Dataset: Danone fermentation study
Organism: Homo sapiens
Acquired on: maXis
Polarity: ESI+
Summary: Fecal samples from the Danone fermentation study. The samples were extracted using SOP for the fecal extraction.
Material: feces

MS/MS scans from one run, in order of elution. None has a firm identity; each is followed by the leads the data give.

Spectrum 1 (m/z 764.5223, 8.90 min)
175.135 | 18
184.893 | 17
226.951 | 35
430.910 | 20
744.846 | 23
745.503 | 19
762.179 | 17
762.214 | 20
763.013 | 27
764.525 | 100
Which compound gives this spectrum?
Ion formula probably C43H75NO8P+.

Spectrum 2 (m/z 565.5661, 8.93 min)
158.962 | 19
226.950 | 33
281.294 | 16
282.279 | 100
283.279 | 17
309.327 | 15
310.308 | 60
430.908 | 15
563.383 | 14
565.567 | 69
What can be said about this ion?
The ion is C36H73N2O2+. This scan alone may not settle the call.

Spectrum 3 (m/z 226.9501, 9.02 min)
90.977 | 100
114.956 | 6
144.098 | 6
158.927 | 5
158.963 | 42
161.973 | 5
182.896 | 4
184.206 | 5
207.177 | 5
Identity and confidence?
Probably not a sample metabolite as such: salt cluster ion, C3HO4F3Na3+. This scan alone may not settle the call.

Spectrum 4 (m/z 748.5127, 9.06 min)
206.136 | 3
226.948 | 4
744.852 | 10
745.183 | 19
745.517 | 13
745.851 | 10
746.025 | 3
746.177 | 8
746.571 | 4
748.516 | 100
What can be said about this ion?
Unknown.

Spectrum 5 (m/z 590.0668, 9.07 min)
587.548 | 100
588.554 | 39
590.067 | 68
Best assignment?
Likely inorganic or metal-containing ion. This scan alone may not settle the call.

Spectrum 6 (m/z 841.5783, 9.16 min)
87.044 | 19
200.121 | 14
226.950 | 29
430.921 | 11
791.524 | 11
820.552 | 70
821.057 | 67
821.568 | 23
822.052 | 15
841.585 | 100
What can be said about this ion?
Fragments with one fitting formula: 87.044 C4H7O2+.

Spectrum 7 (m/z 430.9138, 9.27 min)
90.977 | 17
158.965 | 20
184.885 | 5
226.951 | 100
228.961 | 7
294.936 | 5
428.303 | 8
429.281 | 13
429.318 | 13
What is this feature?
Likely inorganic or metal-containing ion.

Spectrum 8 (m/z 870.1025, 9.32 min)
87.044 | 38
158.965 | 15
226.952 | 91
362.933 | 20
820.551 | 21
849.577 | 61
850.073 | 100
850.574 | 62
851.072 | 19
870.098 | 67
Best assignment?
Fragments with one fitting formula: 87.044 C4H7O2+.
